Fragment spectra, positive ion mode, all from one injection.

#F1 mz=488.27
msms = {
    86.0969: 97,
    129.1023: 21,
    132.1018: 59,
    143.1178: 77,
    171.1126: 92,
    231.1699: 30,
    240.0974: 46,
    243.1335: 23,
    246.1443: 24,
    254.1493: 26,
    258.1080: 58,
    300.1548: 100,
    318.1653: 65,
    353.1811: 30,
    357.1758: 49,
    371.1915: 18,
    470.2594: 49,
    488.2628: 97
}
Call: Low-mass fragments fit 171.1126 C8H15N2O2+, 143.1178 C7H15N2O+, 132.1018 C6H14NO2+, 129.1023 C6H13N2O+, 86.0969 C5H12N+. Often a marker: 86.0969 (leucine or isoleucine immonium); isomers are possible. Eluted at 169 s.

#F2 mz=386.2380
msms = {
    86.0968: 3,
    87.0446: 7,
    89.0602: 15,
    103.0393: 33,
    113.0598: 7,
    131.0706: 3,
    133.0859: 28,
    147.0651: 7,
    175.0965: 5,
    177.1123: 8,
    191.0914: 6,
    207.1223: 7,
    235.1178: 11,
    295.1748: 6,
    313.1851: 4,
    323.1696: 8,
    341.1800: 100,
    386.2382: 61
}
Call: Low-mass fragments fit 147.0651 C6H11O4+, 133.0859 C6H13O3+, 113.0598 C6H9O2+, 103.0393 C4H7O3+, 89.0602 C4H9O2+, 87.0446 C4H7O2+. Often a marker: 133.0859 (polyethylene glycol unit), 89.0602 (polyethylene glycol unit); isomers are possible. Eluted at 169 s.

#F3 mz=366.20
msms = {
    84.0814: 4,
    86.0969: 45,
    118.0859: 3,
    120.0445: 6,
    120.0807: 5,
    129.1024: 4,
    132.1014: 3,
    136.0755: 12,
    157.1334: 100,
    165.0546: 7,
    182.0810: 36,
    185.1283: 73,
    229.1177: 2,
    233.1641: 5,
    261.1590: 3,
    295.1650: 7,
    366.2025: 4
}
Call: Low-mass fragments fit 157.1334 C8H17N2O+, 136.0755 C8H10NO+, 120.0807 C8H10N+, 86.0969 C5H12N+. Often a marker: 86.0969 (leucine or isoleucine immonium); isomers are possible. Eluted at 170 s.

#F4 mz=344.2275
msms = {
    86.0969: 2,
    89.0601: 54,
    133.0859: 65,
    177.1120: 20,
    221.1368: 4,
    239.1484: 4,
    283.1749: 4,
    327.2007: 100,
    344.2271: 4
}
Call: Low-mass fragments fit 133.0859 C6H13O3+, 89.0601 C4H9O2+. Often a marker: 133.0859 (polyethylene glycol unit), 89.0601 (polyethylene glycol unit); isomers are possible. Eluted at 172 s.

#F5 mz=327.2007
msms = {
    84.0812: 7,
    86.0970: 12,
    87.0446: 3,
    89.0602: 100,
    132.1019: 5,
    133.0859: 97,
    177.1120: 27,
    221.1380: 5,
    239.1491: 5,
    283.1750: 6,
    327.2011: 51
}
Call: Low-mass fragments fit 133.0859 C6H13O3+, 89.0602 C4H9O2+, 86.0970 C5H12N+, 84.0812 C5H10N+. Often a marker: 133.0859 (polyethylene glycol unit), 89.0602 (polyethylene glycol unit); isomers are possible. Eluted at 172 s.

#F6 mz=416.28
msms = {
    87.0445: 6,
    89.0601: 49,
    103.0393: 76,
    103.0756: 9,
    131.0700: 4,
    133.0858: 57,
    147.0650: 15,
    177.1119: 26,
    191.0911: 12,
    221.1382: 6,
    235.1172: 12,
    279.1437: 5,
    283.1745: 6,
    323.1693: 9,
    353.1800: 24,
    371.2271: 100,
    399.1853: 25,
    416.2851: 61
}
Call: Low-mass fragments fit 133.0858 C6H13O3+, 103.0756 C5H11O2+, 103.0393 C4H7O3+, 89.0601 C4H9O2+, 87.0445 C4H7O2+. Often a marker: 133.0858 (polyethylene glycol unit), 89.0601 (polyethylene glycol unit); isomers are possible. Eluted at 172 s.

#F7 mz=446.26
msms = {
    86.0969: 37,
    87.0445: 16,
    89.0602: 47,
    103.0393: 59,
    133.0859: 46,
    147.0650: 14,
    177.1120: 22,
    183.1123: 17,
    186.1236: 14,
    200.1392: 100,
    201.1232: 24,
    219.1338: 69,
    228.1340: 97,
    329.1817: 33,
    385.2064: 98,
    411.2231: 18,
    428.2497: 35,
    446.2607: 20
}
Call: Low-mass fragments fit 133.0859 C6H13O3+, 103.0393 C4H7O3+, 89.0602 C4H9O2+, 87.0445 C4H7O2+, 86.0969 C5H12N+. Often a marker: 133.0859 (polyethylene glycol unit), 89.0602 (polyethylene glycol unit), 86.0969 (leucine or isoleucine immonium); isomers are possible. Eluted at 176 s.

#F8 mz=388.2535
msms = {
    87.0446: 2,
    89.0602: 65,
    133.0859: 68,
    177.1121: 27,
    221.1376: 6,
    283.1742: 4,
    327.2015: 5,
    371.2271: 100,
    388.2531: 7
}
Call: Low-mass fragments fit 133.0859 C6H13O3+, 89.0602 C4H9O2+. Often a marker: 133.0859 (polyethylene glycol unit), 89.0602 (polyethylene glycol unit); isomers are possible. Eluted at 176 s.

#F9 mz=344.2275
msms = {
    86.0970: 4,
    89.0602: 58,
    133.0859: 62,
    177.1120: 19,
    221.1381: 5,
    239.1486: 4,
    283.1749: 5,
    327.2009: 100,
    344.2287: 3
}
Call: Low-mass fragments fit 133.0859 C6H13O3+, 89.0602 C4H9O2+. Often a marker: 133.0859 (polyethylene glycol unit), 89.0602 (polyethylene glycol unit); isomers are possible. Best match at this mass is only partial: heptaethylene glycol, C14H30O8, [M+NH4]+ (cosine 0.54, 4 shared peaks). Eluted at 178 s.

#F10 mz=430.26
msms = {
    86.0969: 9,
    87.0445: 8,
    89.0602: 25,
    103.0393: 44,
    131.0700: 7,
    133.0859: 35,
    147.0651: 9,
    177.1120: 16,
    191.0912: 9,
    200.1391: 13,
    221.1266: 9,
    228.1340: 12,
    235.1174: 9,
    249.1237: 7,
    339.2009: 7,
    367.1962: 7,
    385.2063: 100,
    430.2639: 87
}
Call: Low-mass fragments fit 133.0859 C6H13O3+, 131.0700 C6H11O3+, 103.0393 C4H7O3+, 89.0602 C4H9O2+, 87.0445 C4H7O2+, 86.0969 C5H12N+. Often a marker: 133.0859 (polyethylene glycol unit), 89.0602 (polyethylene glycol unit); isomers are possible. Eluted at 178 s.

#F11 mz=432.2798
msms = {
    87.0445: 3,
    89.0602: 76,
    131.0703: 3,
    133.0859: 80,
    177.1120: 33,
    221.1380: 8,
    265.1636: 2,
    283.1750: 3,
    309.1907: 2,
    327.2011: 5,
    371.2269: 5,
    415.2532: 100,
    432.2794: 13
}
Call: Low-mass fragments fit 133.0859 C6H13O3+, 89.0602 C4H9O2+. Often a marker: 133.0859 (polyethylene glycol unit), 89.0602 (polyethylene glycol unit); isomers are possible. Eluted at 180 s.

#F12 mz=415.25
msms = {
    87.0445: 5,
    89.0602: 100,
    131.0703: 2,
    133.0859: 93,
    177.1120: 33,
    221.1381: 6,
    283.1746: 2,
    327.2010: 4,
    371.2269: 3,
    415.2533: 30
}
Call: Low-mass fragments fit 133.0859 C6H13O3+, 89.0602 C4H9O2+, 87.0445 C4H7O2+. Often a marker: 133.0859 (polyethylene glycol unit), 89.0602 (polyethylene glycol unit); isomers are possible. Eluted at 180 s.

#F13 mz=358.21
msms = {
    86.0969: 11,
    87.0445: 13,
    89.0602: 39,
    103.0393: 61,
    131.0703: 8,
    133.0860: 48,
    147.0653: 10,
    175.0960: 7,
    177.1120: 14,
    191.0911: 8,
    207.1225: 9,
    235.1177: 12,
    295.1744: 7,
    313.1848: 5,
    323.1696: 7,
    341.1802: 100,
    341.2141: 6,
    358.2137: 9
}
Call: Reads as magnesium adduct ion (MgC16H33N3O2Cl+). Eluted at 180 s.

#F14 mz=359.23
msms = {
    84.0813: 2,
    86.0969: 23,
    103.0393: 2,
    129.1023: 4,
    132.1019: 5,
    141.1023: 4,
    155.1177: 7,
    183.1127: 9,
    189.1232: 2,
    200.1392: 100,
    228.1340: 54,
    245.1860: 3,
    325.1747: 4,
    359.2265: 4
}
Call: Low-mass fragments fit 155.1177 C8H15N2O+, 132.1019 C6H14NO2+, 86.0969 C5H12N+. Often a marker: 86.0969 (leucine or isoleucine immonium); isomers are possible. Eluted at 181 s.

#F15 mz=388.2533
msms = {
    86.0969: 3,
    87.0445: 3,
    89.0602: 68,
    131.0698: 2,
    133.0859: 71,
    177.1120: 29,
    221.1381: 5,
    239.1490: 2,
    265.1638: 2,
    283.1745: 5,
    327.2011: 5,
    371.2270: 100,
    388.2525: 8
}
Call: Low-mass fragments fit 133.0859 C6H13O3+, 89.0602 C4H9O2+. Often a marker: 133.0859 (polyethylene glycol unit), 89.0602 (polyethylene glycol unit); isomers are possible. Eluted at 182 s.

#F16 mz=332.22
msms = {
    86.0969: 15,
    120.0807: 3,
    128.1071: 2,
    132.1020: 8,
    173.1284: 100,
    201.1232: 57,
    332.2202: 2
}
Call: Low-mass fragments fit 132.1020 C6H14NO2+, 86.0969 C5H12N+. Often a marker: 86.0969 (leucine or isoleucine immonium); isomers are possible. Eluted at 182 s.

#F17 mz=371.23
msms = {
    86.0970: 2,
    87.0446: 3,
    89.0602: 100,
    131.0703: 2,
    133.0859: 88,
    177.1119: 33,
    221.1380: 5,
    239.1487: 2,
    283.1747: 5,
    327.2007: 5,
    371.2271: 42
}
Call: Low-mass fragments fit 133.0859 C6H13O3+, 89.0602 C4H9O2+. Often a marker: 133.0859 (polyethylene glycol unit), 89.0602 (polyethylene glycol unit); isomers are possible. Eluted at 184 s.

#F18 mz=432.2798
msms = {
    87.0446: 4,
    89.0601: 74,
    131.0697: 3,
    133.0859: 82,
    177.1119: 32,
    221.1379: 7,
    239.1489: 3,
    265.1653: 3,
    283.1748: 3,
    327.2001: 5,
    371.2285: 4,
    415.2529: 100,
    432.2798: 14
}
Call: Low-mass fragments fit 133.0859 C6H13O3+, 89.0601 C4H9O2+. Often a marker: 133.0859 (polyethylene glycol unit), 89.0601 (polyethylene glycol unit); isomers are possible. Eluted at 185 s.

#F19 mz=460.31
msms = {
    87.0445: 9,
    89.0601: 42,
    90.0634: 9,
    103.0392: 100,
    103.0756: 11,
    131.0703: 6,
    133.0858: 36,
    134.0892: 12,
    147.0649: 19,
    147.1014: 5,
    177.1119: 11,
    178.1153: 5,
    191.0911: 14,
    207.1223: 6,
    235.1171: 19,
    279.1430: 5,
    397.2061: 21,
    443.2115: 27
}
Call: Low-mass fragments fit 147.1014 C7H15O3+, 133.0858 C6H13O3+, 131.0703 C6H11O3+, 103.0756 C5H11O2+, 103.0392 C4H7O3+, 89.0601 C4H9O2+, 87.0445 C4H7O2+. Often a marker: 133.0858 (polyethylene glycol unit), 89.0601 (polyethylene glycol unit); isomers are possible. Eluted at 187 s.

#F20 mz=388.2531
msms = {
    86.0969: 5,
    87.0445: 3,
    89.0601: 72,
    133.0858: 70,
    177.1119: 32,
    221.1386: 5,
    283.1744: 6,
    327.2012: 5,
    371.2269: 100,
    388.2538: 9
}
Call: Low-mass fragments fit 133.0858 C6H13O3+, 89.0601 C4H9O2+. Often a marker: 133.0858 (polyethylene glycol unit), 89.0601 (polyethylene glycol unit); isomers are possible. Eluted at 187 s.

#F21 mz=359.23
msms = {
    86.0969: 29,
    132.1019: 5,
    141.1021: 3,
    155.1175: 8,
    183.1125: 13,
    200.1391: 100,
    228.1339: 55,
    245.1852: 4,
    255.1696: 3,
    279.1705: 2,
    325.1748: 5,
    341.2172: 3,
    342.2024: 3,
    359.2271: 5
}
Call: Low-mass fragments fit 155.1175 C8H15N2O+, 86.0969 C5H12N+. Often a marker: 86.0969 (leucine or isoleucine immonium); isomers are possible. Eluted at 188 s.

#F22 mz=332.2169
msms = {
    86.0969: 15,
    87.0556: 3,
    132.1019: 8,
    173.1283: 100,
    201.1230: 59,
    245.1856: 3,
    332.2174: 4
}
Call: Low-mass fragments fit 173.1283 C8H17N2O2+, 132.1019 C6H14NO2+, 86.0969 C5H12N+. Often a marker: 86.0969 (leucine or isoleucine immonium); isomers are possible. Eluted at 188 s.

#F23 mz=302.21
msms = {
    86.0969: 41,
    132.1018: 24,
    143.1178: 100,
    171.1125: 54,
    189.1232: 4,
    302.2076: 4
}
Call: Low-mass fragments fit 132.1018 C6H14NO2+, 86.0969 C5H12N+. Often a marker: 86.0969 (leucine or isoleucine immonium); isomers are possible. Eluted at 189 s.

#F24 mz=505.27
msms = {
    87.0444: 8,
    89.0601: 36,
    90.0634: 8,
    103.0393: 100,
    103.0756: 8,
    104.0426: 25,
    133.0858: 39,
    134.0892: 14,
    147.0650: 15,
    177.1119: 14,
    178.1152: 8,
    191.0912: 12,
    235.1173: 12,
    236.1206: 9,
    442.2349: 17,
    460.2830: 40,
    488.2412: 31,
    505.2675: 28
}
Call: Low-mass fragments fit 133.0858 C6H13O3+, 103.0756 C5H11O2+, 103.0393 C4H7O3+, 89.0601 C4H9O2+, 87.0444 C4H7O2+. Often a marker: 133.0858 (polyethylene glycol unit), 89.0601 (polyethylene glycol unit); isomers are possible. Eluted at 189 s.

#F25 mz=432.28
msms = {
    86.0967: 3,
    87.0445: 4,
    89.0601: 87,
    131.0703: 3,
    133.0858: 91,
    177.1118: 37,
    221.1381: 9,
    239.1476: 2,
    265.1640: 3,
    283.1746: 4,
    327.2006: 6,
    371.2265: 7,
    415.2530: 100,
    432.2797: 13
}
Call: Low-mass fragments fit 133.0858 C6H13O3+, 89.0601 C4H9O2+. Often a marker: 133.0858 (polyethylene glycol unit), 89.0601 (polyethylene glycol unit); isomers are possible. Eluted at 191 s.

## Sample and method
Source: Homo sapiens
Mass spectrometer: Q Exactive
Study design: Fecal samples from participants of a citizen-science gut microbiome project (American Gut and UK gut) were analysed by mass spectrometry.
This injection: material: feces; method: Q Exactive
Title: AMG SeedGrant
Repository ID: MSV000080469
